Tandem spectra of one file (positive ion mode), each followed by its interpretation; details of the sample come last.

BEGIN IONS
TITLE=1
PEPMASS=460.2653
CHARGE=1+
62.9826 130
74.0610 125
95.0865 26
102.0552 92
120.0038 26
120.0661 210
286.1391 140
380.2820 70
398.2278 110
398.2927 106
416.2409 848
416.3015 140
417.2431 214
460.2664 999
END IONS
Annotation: Small ions: 120.0661 C4H10NO3+, 102.0552 C4H8NO2+. RT = 1116 s

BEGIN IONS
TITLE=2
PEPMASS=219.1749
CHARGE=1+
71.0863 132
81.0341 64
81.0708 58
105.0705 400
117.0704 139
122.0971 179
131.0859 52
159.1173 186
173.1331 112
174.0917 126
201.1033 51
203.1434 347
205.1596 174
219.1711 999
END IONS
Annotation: Losses from the precursor: C2H6O to 173.1331. Small ions: 173.1331 C13H17+, 159.1173 C12H15+, 131.0859 C10H11+, 117.0704 C9H9+, 105.0705 C8H9+, 81.0708 C6H9+, 81.0341 C5H5O+, 71.0863 C5H11+. RT = 1116 s

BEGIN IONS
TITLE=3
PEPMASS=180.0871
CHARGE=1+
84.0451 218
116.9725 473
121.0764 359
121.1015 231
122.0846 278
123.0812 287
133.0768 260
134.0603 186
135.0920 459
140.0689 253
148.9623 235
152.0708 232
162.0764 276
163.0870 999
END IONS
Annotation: C6H14NO5+; most likely C6H13NO5 as [M+H]+. No structure assigned. Some main peaks are unassigned, so the spectrum may be mixed. RT = 1117 s

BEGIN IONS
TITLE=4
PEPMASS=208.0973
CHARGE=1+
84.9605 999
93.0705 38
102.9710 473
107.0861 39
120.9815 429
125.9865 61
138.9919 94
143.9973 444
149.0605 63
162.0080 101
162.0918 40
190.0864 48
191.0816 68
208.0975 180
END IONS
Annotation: Best ion formula, uncertain: C11H14NO3+. This spectrum alone may not be enough to confirm it. Some main peaks are unassigned, so the spectrum may be mixed. RT = 1118 s

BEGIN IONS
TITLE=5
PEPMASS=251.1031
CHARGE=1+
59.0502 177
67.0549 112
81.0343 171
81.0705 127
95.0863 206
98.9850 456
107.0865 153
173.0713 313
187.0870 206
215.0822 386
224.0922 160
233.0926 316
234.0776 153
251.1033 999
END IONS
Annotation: Best ion formula, uncertain: C12H15N2O4+. (p = 0.55). RT = 1119 s.
Annotated peaks: 251.1033 C12H15N2O4+ precursor; 234.0776 C12H12NO4+ (loss of NH3); 233.0926 C12H13N2O3+ (loss of H2O); 224.0922 C11H14NO4+ (loss of HCN); 215.0822 C12H11N2O2+ (loss of 2 H2O); 187.0870 C11H11N2O+ (loss of CH2O2 + H2O); 173.0713 C10H9N2O+ (loss of C2H6O3); 107.0865 C8H11+; 95.0863 C7H11+; 81.0705 C6H9+; 81.0343 C5H5O+; 67.0549 C5H7+; 59.0502 C3H7O+
Chance of each structure for C12H14N2O4 [M+H]+: 2-(furan-2-yl)-5-(2S,3S,4-trihydroxybutyl)pyrazine, OCC(O)C(O)Cc1cnc(-c2ccco2)cn1: 0.10; 2-(furan-2-yl)-6-(2S,3S,4-trihydroxybutyl)pyrazine, OCC(O)C(O)Cc1cncc(-c2ccco2)n1: 0.10; none of these: 0.80

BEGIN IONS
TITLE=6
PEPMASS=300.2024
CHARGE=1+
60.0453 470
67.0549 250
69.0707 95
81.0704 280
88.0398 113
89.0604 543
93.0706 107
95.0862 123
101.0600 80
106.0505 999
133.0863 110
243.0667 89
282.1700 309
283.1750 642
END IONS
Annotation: Best ion formula, uncertain: C12H30NO7+. This spectrum alone may not be enough to confirm it. (p = 0.77). RT = 1119 s.
Annotated peaks: 133.0863 C6H13O3+; 101.0600 C5H9O2+; 95.0862 C7H11+; 93.0706 C7H9+; 89.0604 C4H9O2+; 81.0704 C6H9+; 69.0707 C5H9+; 67.0549 C5H7+

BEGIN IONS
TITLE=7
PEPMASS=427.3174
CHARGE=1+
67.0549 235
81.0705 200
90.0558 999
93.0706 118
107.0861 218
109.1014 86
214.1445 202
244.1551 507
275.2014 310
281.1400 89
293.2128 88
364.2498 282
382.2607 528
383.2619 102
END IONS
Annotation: C23H43N2O5+; most likely C23H39NO5 as [M+NH4]+. No structure assigned. (p = 0.80). RT = 1120 s.
Annotated peaks: 382.2607 C21H36NO5+ (loss of C2H7N); 364.2498 C21H34NO4+ (loss of C2H9NO); 293.2128 C18H29O3+; 244.1551 C12H22NO4+; 214.1445 C11H20NO3+; 109.1014 C8H13+; 107.0861 C8H11+; 93.0706 C7H9+; 90.0558 C3H8NO2+; 81.0705 C6H9+; 67.0549 C5H7+

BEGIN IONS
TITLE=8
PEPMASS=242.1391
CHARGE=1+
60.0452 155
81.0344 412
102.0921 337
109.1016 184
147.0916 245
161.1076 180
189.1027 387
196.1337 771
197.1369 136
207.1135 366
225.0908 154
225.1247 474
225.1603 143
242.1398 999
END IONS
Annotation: Composition C12H20NO4+; not identified further. RT = 1120 s

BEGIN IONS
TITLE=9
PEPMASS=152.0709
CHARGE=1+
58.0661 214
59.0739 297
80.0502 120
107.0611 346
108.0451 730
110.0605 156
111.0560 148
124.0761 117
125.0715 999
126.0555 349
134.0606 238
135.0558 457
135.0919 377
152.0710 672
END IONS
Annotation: Composition C8H10NO2+; not identified further. RT = 1121 s

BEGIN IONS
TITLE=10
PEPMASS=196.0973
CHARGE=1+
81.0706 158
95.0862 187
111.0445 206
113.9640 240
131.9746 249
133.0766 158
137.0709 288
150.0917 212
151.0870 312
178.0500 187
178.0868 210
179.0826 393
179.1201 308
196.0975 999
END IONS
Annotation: Best ion formula, uncertain: C10H14NO3+. This spectrum alone may not be enough to confirm it. RT = 1123 s

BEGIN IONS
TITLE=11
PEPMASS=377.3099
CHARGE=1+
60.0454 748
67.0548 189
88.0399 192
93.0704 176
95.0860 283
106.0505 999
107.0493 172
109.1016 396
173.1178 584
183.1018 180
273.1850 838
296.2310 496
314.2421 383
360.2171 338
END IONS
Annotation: Best ion formula, uncertain: C20H42NO5+. The selected precursor is its M+1 isotope peak. (p = 0.87). RT = 1123 s

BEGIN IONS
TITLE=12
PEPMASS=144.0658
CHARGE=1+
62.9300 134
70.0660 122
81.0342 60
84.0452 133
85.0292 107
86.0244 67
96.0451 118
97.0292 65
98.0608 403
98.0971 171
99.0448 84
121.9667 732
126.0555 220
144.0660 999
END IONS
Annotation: Composition C6H10NO3+; not identified further. May be an in-source fragment. (p = 1.00). RT = 1124 s.
Annotated peaks: 144.0660 C6H10NO3+ precursor; 126.0555 C6H8NO2+ (loss of H2O); 99.0448 C5H7O2+ (loss of CH3NO); 98.0608 C5H8NO+ (loss of CH2O2); 97.0292 C5H5O2+ (loss of CH5NO); 96.0451 C5H6NO+ (loss of CH4O2); 86.0244 C3H4NO2+ (loss of C3H6O); 85.0292 C4H5O2+ (loss of C2H5NO); 84.0452 C4H6NO+ (loss of C2H4O2); 81.0342 C5H5O+ (loss of CH5NO2); 70.0660 C4H8N+ (loss of C2H2O3)

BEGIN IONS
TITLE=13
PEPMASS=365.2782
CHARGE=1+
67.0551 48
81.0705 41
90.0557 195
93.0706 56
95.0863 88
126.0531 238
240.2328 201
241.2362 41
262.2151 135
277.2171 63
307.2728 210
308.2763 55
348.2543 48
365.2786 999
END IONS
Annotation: [M+Na]+ of C19H38N2O3; probably Lauramidopropyl betaine, CCCCCCCCCCCC(=O)NCCC[N+](C)(C)CC(=O)[O-] or a near isomer. Class: Carboxylic acids and derivatives. (p = 0.81). RT = 1125 s.
Annotated peaks: 365.2786 C19H38N2NaO3+ precursor; 307.2728 C17H36N2NaO+ (loss of C2H2O2); 277.2171 C18H29O2+ (loss of CH9N2NaO); 262.2151 C15H29NNaO+; 240.2328 C15H30NO+; 126.0531 C4H9NNaO2+; 95.0863 C7H11+; 93.0706 C7H9+; 90.0557 C3H8NO2+; 81.0705 C6H9+; 67.0551 C5H7+
Chance of each structure for C19H38N2O3 [M+Na]+: Lauramidopropyl betaine, CCCCCCCCCCCC(=O)NCCC[N+](C)(C)CC(=O)[O-]: 0.81; none of these: 0.19

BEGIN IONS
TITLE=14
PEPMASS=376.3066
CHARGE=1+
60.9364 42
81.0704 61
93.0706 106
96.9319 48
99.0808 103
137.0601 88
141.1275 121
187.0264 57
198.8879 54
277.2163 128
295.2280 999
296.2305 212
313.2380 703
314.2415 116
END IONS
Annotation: C20H42NO5+; most likely C20H38O5 as [M+NH4]+. No structure assigned. (p = 0.86). RT = 1125 s.
Annotated peaks: 295.2280 C18H31O3+ (loss of C2H11NO2); 141.1275 C9H17O+; 137.0601 C8H9O2+; 99.0808 C6H11O+; 93.0706 C7H9+; 81.0704 C6H9+

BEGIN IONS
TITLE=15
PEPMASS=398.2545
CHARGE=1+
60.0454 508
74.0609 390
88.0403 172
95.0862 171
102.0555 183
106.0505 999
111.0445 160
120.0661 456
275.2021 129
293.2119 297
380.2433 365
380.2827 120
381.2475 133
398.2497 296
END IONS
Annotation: C21H36NO6+; most likely C21H35NO6 as [M+H]+. No structure assigned. (p = 0.77). RT = 1126 s.
Annotated peaks: 293.2119 C18H29O3+; 275.2021 C18H27O2+; 120.0661 C4H10NO3+; 111.0445 C6H7O2+; 106.0505 C3H8NO3+; 102.0555 C4H8NO2+; 95.0862 C7H11+; 88.0403 C3H6NO2+; 74.0609 C3H8NO+; 60.0454 C2H6NO+

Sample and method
Organism or sample type: Cyrtopodium glutiniferum
MS platform: Q Exactive Plus
Preparation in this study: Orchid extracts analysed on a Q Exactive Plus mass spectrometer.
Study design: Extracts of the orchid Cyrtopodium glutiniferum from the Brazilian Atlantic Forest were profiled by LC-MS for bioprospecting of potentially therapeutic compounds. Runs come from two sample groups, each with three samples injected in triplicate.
Data set: Cyrtopodium glutiniferum Atlantic Forest
Repository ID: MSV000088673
